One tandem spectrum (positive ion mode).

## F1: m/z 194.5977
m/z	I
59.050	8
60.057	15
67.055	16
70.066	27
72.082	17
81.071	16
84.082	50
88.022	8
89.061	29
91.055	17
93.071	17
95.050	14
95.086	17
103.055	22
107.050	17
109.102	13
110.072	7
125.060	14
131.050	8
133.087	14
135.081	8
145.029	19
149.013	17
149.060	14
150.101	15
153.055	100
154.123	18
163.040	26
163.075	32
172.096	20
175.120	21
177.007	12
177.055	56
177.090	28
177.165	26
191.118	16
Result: Unassigned. Retention 8.5 min.

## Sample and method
Organism: Mus musculus
Acquired on: Q-Exactive
Study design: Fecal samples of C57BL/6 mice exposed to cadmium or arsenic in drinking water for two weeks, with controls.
Sample metadata: time: 2 weeks exposure; method: nanoLC Q-Exactive positive DDA; strain: C57BL/6; material: feces; medium: drinking water
Title: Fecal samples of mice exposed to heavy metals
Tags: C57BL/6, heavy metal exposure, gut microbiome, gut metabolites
